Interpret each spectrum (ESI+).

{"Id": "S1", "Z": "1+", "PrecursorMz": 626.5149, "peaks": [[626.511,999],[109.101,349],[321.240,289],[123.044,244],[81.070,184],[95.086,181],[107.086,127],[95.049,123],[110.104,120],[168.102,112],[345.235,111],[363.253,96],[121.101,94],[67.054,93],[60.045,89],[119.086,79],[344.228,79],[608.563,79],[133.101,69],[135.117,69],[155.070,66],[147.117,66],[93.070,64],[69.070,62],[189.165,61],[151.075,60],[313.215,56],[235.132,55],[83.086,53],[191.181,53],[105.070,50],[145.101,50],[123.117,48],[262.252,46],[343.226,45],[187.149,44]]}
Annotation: Small ions: 155.070 C8H11O3+, 147.117 C11H15+, 145.101 C11H13+, 135.117 C10H15+, 133.101 C10H13+, 123.117 C9H15+, 123.044 C7H7O2+, 119.086 C9H11+, 109.101 C8H13+, 107.086 C8H11+, 105.070 C8H9+, 95.086 C7H11+, 95.049 C6H7O+, 93.070 C7H9+, 83.086 C6H11+, 81.070 C6H9+, 69.070 C5H9+, 67.054 C5H7+, 60.045 C2H6NO+. Observed at 621 s.

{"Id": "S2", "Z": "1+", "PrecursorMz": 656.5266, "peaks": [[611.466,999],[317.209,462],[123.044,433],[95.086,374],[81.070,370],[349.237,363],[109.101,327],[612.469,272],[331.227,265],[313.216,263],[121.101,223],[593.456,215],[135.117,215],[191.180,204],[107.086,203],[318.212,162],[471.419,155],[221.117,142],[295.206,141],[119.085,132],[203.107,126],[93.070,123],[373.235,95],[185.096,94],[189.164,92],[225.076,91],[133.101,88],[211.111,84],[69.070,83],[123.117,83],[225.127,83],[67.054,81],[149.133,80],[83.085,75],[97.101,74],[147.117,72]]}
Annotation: Small ions: 149.133 C11H17+, 147.117 C11H15+, 135.117 C10H15+, 133.101 C10H13+, 123.117 C9H15+, 123.044 C7H7O2+, 119.085 C9H11+, 109.101 C8H13+, 107.086 C8H11+, 97.101 C7H13+, 95.086 C7H11+, 93.070 C7H9+, 83.085 C6H11+, 81.070 C6H9+, 69.070 C5H9+, 67.054 C5H7+. Observed at 622 s.

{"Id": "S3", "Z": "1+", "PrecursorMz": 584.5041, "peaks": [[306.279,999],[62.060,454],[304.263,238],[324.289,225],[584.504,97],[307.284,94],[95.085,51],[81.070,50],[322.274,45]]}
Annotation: C38H66NO3+; most likely C38H65NO3 as [M+H]+. No structure assigned. Estimated probability 0.71. Observed at 623 s.
Possible structures for C38H65NO3 [M+H]+ (probability): 0.10 CCC=CCC=CCC=CCCCCCCCC(=O)OCCNC(=O)CCCCCCCC=CCC=CCCCCC (in silico); 0.05 CCC=CCC=CCC=CCCCCCCCC(=O)N(CCO)C(=O)CCCCCCCC=CCC=CCCCCC (in silico); 0.85 none of these
Peaks: 62.060 C2H8NO+; 81.070 C6H9+; 95.085 C7H11+; 304.263 C20H34NO+; 306.279 C20H36NO+; 322.274 C20H36NO2+; 324.289 C20H38NO2+; 584.504 C38H66NO3+ precursor

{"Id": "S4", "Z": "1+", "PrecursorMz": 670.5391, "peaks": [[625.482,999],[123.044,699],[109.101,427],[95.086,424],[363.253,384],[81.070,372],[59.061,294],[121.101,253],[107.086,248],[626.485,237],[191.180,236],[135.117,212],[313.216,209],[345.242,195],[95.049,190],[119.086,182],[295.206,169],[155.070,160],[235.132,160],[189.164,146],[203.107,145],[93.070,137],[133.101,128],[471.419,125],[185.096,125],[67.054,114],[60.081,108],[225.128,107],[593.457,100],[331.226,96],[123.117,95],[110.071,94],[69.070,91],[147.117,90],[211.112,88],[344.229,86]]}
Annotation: Mass differences fit C2H7N to 625.482. Small ions: 155.070 C8H11O3+, 147.117 C11H15+, 135.117 C10H15+, 133.101 C10H13+, 123.117 C9H15+, 123.044 C7H7O2+, 119.086 C9H11+, 110.071 C5H8N3+, 109.101 C8H13+, 107.086 C8H11+, 95.086 C7H11+, 95.049 C6H7O+, 93.070 C7H9+, 81.070 C6H9+, 69.070 C5H9+, 67.054 C5H7+, 60.081 C3H10N+, 59.061 C2H7N2+. Observed at 624 s.

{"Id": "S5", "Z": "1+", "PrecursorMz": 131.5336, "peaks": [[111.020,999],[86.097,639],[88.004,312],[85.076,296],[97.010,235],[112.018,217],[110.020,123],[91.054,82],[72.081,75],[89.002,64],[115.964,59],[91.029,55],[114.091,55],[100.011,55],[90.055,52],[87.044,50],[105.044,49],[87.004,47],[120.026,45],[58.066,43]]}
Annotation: Not annotated. Observed at 624 s.

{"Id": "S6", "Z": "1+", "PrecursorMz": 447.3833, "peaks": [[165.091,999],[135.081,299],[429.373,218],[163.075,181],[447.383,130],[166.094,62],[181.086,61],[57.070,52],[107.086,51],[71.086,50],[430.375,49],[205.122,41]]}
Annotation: [M+H]+ of C29H50O3; a weak lead is Tocopherylquinone, CC1=C(C)C(=O)C(CCC(C)(O)CCCC(C)CCCC(C)CCCC(C)C)=C(C)C1=O or something close to it. Estimated probability 0.50. Observed at 625 s.
Possible structures for C29H50O3 [M+H]+ (probability): 0.50 Tocopherylquinone, CC1=C(C)C(=O)C(CCC(C)(O)CCCC(C)CCCC(C)CCCC(C)C)=C(C)C1=O; 0.06 CC1=C(C)C(=O)C2(CCC(C)CCCC(C)CCCC(C)CCCC(C)C)OC2(C)C1=O; 0.06 CC1=C(C)C2=C(CCC(C)(CCCC(C)CCCC(C)CCCC(C)C)O2)C(C)(O)C1=O; 0.05 Cc1c(O)c(C)c2c(c1CO)OC(C)(CCCC(C)CCCC(C)CCCC(C)C)CC2; 0.04 CC1=C(C)C(C)(O)C(=O)C2=C1OC(C)(CCCC(C)CCCC(C)CCCC(C)C)CC2; 0.29 none of these
Peaks: 57.070 C4H9+; 71.086 C5H11+; 107.086 C8H11+; 135.081 C9H11O+; 163.075 C10H11O2+; 165.091 C10H13O2+; 181.086 C10H13O3+; 205.122 C13H17O2+; 429.373 C29H49O2+; 447.383 C29H51O3+ precursor

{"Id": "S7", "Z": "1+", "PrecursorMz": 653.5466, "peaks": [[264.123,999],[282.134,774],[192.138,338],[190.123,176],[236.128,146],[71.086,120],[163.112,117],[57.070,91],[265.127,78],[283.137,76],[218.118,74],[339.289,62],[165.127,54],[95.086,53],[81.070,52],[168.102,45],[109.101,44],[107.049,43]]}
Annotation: Ion formula probably C38H73N2O6+. The call may need more than this one scan. Estimated probability 0.59. Observed at 625 s.
Peaks: 57.070 C4H9+; 71.086 C5H11+; 81.070 C6H9+; 95.086 C7H11+; 107.049 C7H7O+; 109.101 C8H13+; 163.112 C11H15O+; 165.127 C11H17O+; 168.102 C9H14NO2+; 190.123 C12H16NO+; 192.138 C12H18NO+; 218.118 C13H16NO2+; 236.128 C13H18NO3+; 264.123 C14H18NO4+; 282.134 C14H20NO5+; 339.289 C21H39O3+

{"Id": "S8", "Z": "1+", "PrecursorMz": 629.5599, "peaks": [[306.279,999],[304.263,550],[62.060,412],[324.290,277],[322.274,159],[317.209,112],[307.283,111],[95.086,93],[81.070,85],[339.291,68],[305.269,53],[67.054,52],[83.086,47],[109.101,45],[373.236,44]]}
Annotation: Formula candidates: C40H73N2O3+ (score 0.14, explains 77%). Small ions: 95.086 C7H11+, 81.070 C6H9+, 67.054 C5H7+, 62.060 C2H8NO+. Observed at 626 s.

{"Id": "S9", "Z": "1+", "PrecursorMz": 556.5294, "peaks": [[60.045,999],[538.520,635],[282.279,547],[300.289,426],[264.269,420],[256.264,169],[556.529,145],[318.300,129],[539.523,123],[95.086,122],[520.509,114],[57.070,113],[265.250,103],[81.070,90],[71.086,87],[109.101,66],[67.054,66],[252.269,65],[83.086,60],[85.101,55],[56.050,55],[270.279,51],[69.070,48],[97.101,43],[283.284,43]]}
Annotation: Likely the lipid Cer 34:0;O3 (C34H69NO4, [M+H]+). Estimated probability 0.71. Observed at 627 s.
Peaks: 56.050 C3H6N+; 57.070 C4H9+; 60.045 C2H6NO+; 67.054 C5H7+; 69.070 C5H9+; 71.086 C5H11+; 81.070 C6H9+; 83.086 C6H11+; 85.101 C6H13+; 95.086 C7H11+; 97.101 C7H13+; 109.101 C8H13+; 252.269 C17H34N+; 256.264 C16H34NO+; 264.269 C18H34N+; 270.279 C17H36NO+; 282.279 C18H36NO+; 300.289 C18H38NO2+; 318.300 C18H40NO3+; 520.509 C34H66NO2+; 538.520 C34H68NO3+; 556.529 C34H70NO4+ precursor

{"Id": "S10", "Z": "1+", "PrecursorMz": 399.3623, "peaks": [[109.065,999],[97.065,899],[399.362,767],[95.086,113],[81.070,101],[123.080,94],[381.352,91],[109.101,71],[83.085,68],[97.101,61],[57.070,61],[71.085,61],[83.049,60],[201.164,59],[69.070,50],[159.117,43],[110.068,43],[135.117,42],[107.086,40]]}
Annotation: Tentatively campest-4-en-3-one, CC(C)C(C)CCC(C)C1CCC2C3CCC4=CC(=O)CCC4(C)C3CCC12C (C28H46O, [M+H]+). Estimated probability 0.70. Observed at 628 s.
Possible structures for C28H46O [M+H]+ (probability): 0.70 campest-4-en-3-one, CC(C)C(C)CCC(C)C1CCC2C3CCC4=CC(=O)CCC4(C)C3CCC12C; 0.03 CCC(C)CCCC(C)C1CCC2C3CCC4=CC(=O)CCC4(C)C3CCC12C; 0.27 none of these
Peaks: 57.070 C4H9+; 69.070 C5H9+; 71.085 C5H11+; 81.070 C6H9+; 83.049 C5H7O+; 83.085 C6H11+; 95.086 C7H11+; 97.065 C6H9O+; 97.101 C7H13+; 107.086 C8H11+; 109.065 C7H9O+; 109.101 C8H13+; 123.080 C8H11O+; 135.117 C10H15+; 159.117 C12H15+; 201.164 C15H21+; 381.352 C28H45+; 399.362 C28H47O+ precursor

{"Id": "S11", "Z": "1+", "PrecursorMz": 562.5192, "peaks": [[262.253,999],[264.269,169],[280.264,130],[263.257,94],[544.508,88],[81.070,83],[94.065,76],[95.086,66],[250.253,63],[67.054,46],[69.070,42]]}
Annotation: A weak lead: Cer 36:3;O2, C36H67NO3, [M+H]+. Estimated probability 0.61. Observed at 629 s.
Peaks: 67.054 C5H7+; 69.070 C5H9+; 81.070 C6H9+; 94.065 C6H8N+; 95.086 C7H11+; 250.253 C17H32N+; 262.253 C18H32N+; 264.269 C18H34N+; 280.264 C18H34NO+; 544.508 C36H66NO2+

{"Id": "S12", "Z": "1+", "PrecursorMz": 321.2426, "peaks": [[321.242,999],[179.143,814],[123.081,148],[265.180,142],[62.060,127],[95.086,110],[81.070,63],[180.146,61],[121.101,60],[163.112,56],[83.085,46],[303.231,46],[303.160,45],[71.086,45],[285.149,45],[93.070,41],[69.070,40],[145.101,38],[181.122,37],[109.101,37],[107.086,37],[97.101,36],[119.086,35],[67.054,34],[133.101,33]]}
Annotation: A weak lead: FA 20:4;O, C20H32O3, [M+H]+. Estimated probability 0.51. Observed at 629 s.
Peaks: 67.054 C5H7+; 69.070 C5H9+; 71.086 C5H11+; 81.070 C6H9+; 83.085 C6H11+; 93.070 C7H9+; 95.086 C7H11+; 97.101 C7H13+; 107.086 C8H11+; 109.101 C8H13+; 119.086 C9H11+; 123.081 C8H11O+; 133.101 C10H13+; 145.101 C11H13+; 163.112 C11H15O+; 179.143 C12H19O+; 181.122 C11H17O2+; 265.180 C16H25O3+; 303.231 C20H31O2+; 321.242 C20H33O3+ precursor

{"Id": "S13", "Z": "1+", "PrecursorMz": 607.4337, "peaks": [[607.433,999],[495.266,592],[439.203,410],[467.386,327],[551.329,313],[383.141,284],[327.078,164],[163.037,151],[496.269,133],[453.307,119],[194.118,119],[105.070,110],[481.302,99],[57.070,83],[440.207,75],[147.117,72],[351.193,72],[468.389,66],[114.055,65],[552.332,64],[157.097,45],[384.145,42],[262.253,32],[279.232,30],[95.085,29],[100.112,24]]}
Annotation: Ion formula probably C37H60NaO5+. This scan alone may not settle the call. Some main peaks are unassigned, so the spectrum may be mixed. Observed at 629 s.

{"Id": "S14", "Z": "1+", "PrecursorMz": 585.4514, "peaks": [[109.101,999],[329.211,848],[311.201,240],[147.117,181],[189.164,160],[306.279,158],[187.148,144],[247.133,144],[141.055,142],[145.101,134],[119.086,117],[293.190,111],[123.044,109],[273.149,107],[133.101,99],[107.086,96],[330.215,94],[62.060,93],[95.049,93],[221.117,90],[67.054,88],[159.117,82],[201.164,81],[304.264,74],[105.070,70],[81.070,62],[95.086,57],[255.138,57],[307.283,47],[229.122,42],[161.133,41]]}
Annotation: C37H61O5+; most likely C37H60O5 as [M+H]+. No structure assigned. Estimated probability 0.77. Observed at 631 s.
Peaks: 67.054 C5H7+; 81.070 C6H9+; 95.049 C6H7O+; 95.086 C7H11+; 105.070 C8H9+; 107.086 C8H11+; 109.101 C8H13+; 119.086 C9H11+; 123.044 C7H7O2+; 133.101 C10H13+; 141.055 C7H9O3+; 145.101 C11H13+; 147.117 C11H15+; 159.117 C12H15+; 161.133 C12H17+; 187.148 C14H19+; 189.164 C14H21+; 201.164 C15H21+; 221.117 C13H17O3+; 229.122 C15H17O2+; 247.133 C15H19O3+; 255.138 C17H19O2+; 273.149 C17H21O3+; 293.190 C21H25O+; 311.201 C21H27O2+; 329.211 C21H29O3+

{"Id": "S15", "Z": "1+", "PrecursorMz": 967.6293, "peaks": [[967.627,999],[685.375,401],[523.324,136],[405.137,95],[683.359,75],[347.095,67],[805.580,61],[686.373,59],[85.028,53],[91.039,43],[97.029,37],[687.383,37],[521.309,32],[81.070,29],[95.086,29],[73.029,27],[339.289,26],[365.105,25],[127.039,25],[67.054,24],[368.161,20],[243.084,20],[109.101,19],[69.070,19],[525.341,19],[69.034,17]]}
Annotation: Small ions: 127.039 C6H7O3+, 97.029 C5H5O2+, 95.086 C7H11+, 91.039 C3H7O3+, 85.028 C4H5O2+, 81.070 C6H9+, 73.029 C3H5O2+, 67.054 C5H7+. Observed at 631 s.

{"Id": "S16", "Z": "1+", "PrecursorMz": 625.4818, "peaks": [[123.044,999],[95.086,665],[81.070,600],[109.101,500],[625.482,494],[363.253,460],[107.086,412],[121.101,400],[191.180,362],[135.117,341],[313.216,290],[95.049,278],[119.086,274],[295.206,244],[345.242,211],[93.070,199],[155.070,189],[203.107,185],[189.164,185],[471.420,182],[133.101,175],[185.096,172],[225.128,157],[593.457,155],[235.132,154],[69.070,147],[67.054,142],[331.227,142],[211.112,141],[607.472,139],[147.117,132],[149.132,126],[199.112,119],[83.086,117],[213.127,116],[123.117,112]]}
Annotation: Ion formula probably C40H65O5+. This scan alone may not settle the call. Estimated probability 0.90. Observed at 632 s.
Peaks: 67.054 C5H7+; 69.070 C5H9+; 81.070 C6H9+; 83.086 C6H11+; 93.070 C7H9+; 95.049 C6H7O+; 95.086 C7H11+; 107.086 C8H11+; 109.101 C8H13+; 119.086 C9H11+; 123.044 C7H7O2+; 123.117 C9H15+; 133.101 C10H13+; 135.117 C10H15+; 147.117 C11H15+; 149.132 C11H17+; 155.070 C8H11O3+; 185.096 C13H13O+; 189.164 C14H21+; 191.180 C14H23+; 199.112 C14H15O+; 203.107 C13H15O2+; 211.112 C15H15O+; 213.127 C15H17O+; 225.128 C16H17O+; 235.132 C14H19O3+; 295.206 C21H27O+; 313.216 C21H29O2+; 331.227 C21H31O3+; 345.242 C22H33O3+; 363.253 C22H35O4+; 471.420 C32H55O2+; 593.457 C39H61O4+; 607.472 C40H63O4+; 625.482 C40H65O5+ precursor

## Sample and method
Source: Alternaria
Instrument: Q Exactive
Sample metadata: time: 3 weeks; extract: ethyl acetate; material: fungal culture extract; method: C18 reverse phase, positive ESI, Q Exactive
Project: Chemical and Genetic Fungal Diversity
Repository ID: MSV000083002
